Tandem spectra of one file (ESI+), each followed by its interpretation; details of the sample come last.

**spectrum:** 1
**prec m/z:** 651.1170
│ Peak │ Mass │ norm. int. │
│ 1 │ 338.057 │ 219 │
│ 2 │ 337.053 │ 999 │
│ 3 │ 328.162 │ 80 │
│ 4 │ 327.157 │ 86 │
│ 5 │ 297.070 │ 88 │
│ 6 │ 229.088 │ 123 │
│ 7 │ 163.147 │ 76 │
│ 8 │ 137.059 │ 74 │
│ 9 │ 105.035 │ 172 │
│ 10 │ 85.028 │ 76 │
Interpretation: Tentative composition C26H28NaO18+. (p = 0.78). tR 54 s.
Peak formulas, by exact mass: m/z 85.028 C4H5O2+; m/z 137.059 C8H9O2+; m/z 327.157 C18H24NaO4+; m/z 337.053 C13H14NaO9+

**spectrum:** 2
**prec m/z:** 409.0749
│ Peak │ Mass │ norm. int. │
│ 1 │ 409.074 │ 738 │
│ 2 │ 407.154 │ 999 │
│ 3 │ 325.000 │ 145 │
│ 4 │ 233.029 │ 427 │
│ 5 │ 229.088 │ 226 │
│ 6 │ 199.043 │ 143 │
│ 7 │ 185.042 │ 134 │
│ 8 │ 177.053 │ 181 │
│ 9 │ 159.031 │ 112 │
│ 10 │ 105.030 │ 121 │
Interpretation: Tentative composition C16H18NaO11+. This scan alone may not settle the call. tR 56 s.

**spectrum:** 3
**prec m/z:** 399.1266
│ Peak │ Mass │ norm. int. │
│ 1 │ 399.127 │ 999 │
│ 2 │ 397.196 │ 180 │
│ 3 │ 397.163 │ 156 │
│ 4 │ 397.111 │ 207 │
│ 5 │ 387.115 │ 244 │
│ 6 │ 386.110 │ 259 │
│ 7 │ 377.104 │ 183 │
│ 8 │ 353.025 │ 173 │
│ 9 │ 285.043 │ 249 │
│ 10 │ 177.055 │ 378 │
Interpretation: Tentative composition C16H24NaO10+. tR 58 s.

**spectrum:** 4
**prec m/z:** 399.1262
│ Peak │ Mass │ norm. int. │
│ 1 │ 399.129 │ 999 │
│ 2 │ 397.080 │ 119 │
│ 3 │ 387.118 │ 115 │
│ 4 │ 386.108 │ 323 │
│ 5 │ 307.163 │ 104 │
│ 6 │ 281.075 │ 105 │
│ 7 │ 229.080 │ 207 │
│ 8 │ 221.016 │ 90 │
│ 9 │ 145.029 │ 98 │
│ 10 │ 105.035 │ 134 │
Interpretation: Unassigned. tR 57 s.

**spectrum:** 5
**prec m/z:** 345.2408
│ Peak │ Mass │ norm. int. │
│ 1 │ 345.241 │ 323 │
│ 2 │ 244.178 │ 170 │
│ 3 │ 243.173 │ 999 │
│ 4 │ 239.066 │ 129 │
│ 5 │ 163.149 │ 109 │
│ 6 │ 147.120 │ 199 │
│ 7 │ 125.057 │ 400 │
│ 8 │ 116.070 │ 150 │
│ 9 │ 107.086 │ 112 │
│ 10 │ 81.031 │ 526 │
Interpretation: Tentative composition C20H34NaO3+. (p = 0.69). tR 58 s.
Structure candidates for C20H34O3 [M+Na]+, most likely first: CC1=CCC2(C)CCC(O)(C(C)C)C2C(OC(=O)CC(C)C)C1: 0.07; CCC(C)C(=O)OC(C)(C)C12CC3CC(C1)C(C(C)(C)O)(C3)C2: 0.04; other: 0.89
Peak formulas, by exact mass: m/z 81.031 C3H6NaO+; m/z 107.086 C8H11+; m/z 125.057 C5H10NaO2+; m/z 163.149 C12H19+; m/z 243.173 C15H24NaO+; m/z 345.241 precursor

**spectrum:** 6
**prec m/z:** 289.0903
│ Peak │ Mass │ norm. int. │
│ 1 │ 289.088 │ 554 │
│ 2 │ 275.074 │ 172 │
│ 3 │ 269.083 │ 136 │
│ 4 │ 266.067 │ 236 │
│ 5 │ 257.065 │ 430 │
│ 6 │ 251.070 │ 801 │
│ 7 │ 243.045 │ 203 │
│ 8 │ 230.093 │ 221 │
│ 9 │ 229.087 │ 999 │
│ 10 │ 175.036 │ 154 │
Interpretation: Losses from the precursor: HF to 269.083, CH4O to 257.065. tR 54 s.

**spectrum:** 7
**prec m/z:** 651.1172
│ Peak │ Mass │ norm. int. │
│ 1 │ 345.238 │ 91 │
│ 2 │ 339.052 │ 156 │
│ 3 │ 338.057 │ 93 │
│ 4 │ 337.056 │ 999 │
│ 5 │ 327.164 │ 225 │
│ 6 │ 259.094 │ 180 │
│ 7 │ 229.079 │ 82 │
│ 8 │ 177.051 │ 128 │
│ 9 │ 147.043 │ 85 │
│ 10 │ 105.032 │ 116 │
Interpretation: Tentative composition C26H28NaO18+. (p = 0.84). tR 53 s.
Peak formulas, by exact mass: m/z 105.032 C5H6NaO+; m/z 177.051 C8H10NaO3+; m/z 259.094 C13H16NaO4+; m/z 337.056 C15H13O9+

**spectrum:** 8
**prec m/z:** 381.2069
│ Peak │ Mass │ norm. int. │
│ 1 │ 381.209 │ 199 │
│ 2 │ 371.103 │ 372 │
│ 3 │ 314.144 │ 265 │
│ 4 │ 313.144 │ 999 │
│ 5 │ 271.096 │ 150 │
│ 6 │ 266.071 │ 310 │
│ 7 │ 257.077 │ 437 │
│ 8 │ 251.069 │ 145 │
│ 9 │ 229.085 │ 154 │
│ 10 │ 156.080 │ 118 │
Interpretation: Tentative composition C24H29O4+. This scan alone may not settle the call. Much of the strong signal is not assigned to this ion. tR 52 s.

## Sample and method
Organism or sample type: Citrus sinensis
MS platform: maXis 4G
Study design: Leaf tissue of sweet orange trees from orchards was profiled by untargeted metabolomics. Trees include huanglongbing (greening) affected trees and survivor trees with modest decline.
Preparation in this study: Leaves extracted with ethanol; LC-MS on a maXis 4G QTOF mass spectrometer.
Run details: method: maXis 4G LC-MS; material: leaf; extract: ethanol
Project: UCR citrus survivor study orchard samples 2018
